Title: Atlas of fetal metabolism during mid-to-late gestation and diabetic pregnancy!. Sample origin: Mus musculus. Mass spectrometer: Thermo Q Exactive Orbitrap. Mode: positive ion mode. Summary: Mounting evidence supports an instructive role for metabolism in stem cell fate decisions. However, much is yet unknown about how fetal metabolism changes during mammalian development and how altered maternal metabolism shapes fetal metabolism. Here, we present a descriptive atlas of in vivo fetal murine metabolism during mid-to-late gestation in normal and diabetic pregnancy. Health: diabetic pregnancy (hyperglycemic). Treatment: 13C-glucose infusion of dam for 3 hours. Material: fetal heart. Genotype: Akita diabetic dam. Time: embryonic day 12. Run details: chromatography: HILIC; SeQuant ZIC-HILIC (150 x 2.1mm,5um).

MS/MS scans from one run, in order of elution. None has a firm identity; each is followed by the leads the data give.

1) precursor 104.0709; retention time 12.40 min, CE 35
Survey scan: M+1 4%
strong, 30-100%: 86.061 [C4H8NO+ (loss of H2O)] 104.071 [C4H10NO2+ precursor]
medium, 10-30%: 57.034 [C3H5O+ (loss of CH5NO)] 58.066 [C3H8N+ (loss of CH2O2)]
weak, 0-10%: 60.082 71.037 95.930
Annotation: [M+H]+ of C4H9NO2; best candidate, uncertain: 3-aminoisobutanoic acid, CC(CN)C(=O)O. (p = 0.62).
Structure candidates for C4H9NO2 [M+H]+, most likely first: 0.62 3-aminoisobutanoic acid, CC(CN)C(=O)O; 0.38 not listed

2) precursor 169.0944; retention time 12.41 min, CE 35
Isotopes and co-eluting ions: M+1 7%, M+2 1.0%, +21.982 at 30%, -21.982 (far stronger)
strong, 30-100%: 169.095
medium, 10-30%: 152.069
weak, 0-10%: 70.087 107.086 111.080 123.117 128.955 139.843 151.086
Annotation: Ion formula C6H14N2NaO2+; adduct and structure open. A better scan would help confirm this.

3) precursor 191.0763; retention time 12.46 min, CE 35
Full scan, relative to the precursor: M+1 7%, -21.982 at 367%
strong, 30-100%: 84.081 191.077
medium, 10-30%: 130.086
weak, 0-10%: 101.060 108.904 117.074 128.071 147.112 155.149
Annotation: Formula: undetermined. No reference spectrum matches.

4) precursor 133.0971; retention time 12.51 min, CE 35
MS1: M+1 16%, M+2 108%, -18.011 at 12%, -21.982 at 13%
strong, 30-100%: 70.066 [C4H8N+ (loss of CH5NO2)] 88.022 116.071 [C5H10NO2+ (loss of NH3)]
medium, 10-30%: 67.720 68.834 98.765 110.538
Annotation: Likely Ornithine, NCCCC(N)C(=O)O (C5H12N2O2, [M+H]+). (p = 0.79).
Structure candidates for C5H12N2O2 [M+H]+, most likely first: 0.79 Ornithine, NCCCC(N)C(=O)O; 0.21 not listed

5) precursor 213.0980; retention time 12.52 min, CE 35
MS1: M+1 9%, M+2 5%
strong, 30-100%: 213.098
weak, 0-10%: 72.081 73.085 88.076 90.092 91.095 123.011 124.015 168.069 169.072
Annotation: Ion formula C7H18NO4S+; adduct and structure open. What was isolated is the M+1 isotope of that ion. (p = 0.98)

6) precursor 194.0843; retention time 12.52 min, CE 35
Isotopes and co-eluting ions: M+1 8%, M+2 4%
strong, 30-100%: 72.081 [C4H10N+] 194.084 [C7H16NO3S+ precursor]
medium, 10-30%: 123.011 [C3H7O3S+ (loss of C4H9N)] 147.080
weak, 0-10%: 70.066 71.073 91.077 110.978 135.044 141.021
Annotation: Best ion formula, uncertain: C7H16NO3S+. (p = 0.77)

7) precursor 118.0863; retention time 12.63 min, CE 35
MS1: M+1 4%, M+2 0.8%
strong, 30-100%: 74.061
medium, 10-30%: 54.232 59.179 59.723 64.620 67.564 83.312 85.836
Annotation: Ion formula C5H12NO2+; adduct and structure open. A better scan would help confirm this. Much of the strong signal is not assigned to this ion.

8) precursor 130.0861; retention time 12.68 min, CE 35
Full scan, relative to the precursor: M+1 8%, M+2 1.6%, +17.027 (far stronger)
strong, 30-100%: 84.081 [C5H10N+ (loss of CH2O2)] 130.086 [C6H12NO2+ precursor]
weak, 0-10%: 84.045 84.060 84.104
Annotation: Likely formula C6H11NO2 ([M+H]+, ion C6H12NO2+). (p = 0.83).
Structure candidates for C6H11NO2 [M+H]+, most likely first: 0.32 cycloleucine, NC1(C(=O)O)CCCC1; 0.68 not listed
